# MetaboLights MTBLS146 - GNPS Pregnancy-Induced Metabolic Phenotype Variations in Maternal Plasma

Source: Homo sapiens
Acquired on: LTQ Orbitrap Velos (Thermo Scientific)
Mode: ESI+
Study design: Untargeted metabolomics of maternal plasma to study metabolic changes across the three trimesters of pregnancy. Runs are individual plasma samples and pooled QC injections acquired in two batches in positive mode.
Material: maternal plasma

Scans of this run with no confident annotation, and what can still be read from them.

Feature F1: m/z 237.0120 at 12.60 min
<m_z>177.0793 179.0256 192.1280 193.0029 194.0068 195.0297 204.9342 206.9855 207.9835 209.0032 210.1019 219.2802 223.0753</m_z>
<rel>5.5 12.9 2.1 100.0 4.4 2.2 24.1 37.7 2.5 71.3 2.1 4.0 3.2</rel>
Likely inorganic or metal-containing ion. A better scan would help confirm this. (p = 0.77)

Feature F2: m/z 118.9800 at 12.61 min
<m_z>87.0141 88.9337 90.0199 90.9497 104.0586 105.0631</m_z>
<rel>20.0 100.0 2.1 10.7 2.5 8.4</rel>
Likely inorganic or metal-containing ion. A better scan would help confirm this. (p = 0.78)

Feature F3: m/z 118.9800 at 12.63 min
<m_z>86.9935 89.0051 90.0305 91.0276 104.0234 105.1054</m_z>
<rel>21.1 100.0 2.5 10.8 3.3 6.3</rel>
Likely inorganic or metal-containing ion. A better scan would help confirm this. (p = 0.78)

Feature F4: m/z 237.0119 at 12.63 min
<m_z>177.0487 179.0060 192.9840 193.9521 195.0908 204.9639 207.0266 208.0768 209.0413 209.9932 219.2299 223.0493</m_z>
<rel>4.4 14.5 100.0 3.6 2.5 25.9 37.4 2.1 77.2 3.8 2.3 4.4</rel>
Likely inorganic or metal-containing ion. A better scan would help confirm this. (p = 0.75)

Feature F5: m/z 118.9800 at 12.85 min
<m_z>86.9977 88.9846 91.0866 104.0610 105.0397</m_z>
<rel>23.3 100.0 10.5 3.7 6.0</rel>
Likely inorganic or metal-containing ion. A better scan would help confirm this. (p = 0.78)

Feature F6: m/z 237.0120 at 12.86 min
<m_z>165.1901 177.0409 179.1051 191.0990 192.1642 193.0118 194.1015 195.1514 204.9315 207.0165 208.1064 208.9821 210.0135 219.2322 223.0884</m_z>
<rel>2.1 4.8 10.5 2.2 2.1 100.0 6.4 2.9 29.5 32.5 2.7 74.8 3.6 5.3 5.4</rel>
Likely inorganic or metal-containing ion. A better scan would help confirm this. (p = 0.78)

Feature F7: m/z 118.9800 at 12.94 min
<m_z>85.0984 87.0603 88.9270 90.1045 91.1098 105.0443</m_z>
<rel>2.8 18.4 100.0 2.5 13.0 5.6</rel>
Likely inorganic or metal-containing ion. A better scan would help confirm this. (p = 0.78)

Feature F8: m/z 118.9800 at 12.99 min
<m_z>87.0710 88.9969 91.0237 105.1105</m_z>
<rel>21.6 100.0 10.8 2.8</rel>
Likely inorganic or metal-containing ion. A better scan would help confirm this. (p = 0.78)

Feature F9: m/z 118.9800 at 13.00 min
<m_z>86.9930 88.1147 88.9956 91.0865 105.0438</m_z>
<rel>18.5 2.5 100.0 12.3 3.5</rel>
Likely inorganic or metal-containing ion. A better scan would help confirm this. (p = 0.78)

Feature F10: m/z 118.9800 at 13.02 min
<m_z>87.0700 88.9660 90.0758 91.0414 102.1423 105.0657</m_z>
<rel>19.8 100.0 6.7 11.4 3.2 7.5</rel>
Likely inorganic or metal-containing ion. A better scan would help confirm this. (p = 0.78)

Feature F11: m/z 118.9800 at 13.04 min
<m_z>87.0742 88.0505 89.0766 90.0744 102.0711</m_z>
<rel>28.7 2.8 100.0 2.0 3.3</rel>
Likely inorganic or metal-containing ion. A better scan would help confirm this. (p = 0.78)

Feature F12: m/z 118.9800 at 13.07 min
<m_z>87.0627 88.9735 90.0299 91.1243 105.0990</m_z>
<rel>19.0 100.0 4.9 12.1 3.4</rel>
Likely inorganic or metal-containing ion. A better scan would help confirm this. (p = 0.78)

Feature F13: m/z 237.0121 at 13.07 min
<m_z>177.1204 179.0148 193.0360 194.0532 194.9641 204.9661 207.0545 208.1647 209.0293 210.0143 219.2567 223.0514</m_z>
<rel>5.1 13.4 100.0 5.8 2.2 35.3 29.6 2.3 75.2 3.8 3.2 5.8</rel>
Likely inorganic or metal-containing ion. A better scan would help confirm this. (p = 0.78)

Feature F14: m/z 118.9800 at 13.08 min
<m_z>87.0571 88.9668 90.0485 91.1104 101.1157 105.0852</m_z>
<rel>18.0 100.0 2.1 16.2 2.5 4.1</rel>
Likely inorganic or metal-containing ion. A better scan would help confirm this. (p = 0.78)

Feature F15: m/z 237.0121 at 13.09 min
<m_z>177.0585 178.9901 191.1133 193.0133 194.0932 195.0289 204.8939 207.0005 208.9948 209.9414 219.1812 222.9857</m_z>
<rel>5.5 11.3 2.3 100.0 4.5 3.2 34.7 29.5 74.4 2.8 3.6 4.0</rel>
Likely inorganic or metal-containing ion. A better scan would help confirm this. (p = 0.78)

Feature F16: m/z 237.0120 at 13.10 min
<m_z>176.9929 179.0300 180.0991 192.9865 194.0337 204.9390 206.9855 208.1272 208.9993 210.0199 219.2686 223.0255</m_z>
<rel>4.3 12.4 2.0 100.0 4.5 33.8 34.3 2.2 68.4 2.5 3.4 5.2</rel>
Likely inorganic or metal-containing ion. A better scan would help confirm this. (p = 0.75)

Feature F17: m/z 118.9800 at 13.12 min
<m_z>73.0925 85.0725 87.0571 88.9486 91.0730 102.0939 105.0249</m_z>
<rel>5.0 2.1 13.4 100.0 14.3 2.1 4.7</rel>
Likely inorganic or metal-containing ion. A better scan would help confirm this. (p = 0.78)

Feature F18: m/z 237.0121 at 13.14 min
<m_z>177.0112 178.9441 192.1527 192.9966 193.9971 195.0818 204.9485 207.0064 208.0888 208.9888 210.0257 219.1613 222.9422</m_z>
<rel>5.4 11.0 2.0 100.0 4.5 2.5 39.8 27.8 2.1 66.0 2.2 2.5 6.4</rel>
Likely inorganic or metal-containing ion. A better scan would help confirm this. (p = 0.76)

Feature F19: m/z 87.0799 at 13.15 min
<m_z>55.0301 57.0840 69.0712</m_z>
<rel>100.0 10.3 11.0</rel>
The ion is C5H11O+. A better scan would help confirm this. Some main peaks are unassigned, so the spectrum may be mixed.

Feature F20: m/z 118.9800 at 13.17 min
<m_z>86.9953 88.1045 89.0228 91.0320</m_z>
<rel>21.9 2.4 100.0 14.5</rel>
Likely inorganic or metal-containing ion. A better scan would help confirm this. (p = 0.78)

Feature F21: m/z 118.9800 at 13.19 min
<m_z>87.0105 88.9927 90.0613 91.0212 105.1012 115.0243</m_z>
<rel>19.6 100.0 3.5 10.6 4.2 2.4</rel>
Likely inorganic or metal-containing ion. A better scan would help confirm this. (p = 0.78)

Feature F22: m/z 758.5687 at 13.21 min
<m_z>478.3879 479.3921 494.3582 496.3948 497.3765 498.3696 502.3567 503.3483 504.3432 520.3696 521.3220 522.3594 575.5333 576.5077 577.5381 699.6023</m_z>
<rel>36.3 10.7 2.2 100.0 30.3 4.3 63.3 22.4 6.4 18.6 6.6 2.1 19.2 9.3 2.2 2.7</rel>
Tentatively the lipid PC 34:2 (C42H80NO8P, [M+H]+). A better scan would help confirm this. (p = 0.57)

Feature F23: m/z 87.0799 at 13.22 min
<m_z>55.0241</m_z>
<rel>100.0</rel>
Ion formula probably C5H11O+. A better scan would help confirm this. Some main peaks are unassigned, so the spectrum may be mixed.

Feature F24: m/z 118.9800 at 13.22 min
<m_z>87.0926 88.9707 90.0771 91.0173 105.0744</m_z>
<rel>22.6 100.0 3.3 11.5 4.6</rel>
Likely inorganic or metal-containing ion. A better scan would help confirm this. (p = 0.78)

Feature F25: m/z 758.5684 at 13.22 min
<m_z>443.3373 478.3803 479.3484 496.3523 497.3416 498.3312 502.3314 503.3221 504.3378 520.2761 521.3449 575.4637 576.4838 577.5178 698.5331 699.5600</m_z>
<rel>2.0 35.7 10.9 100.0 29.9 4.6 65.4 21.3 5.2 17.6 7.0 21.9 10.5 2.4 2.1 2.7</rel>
Ion formula probably C42H81NO8P+. A better scan would help confirm this. (p = 0.63)
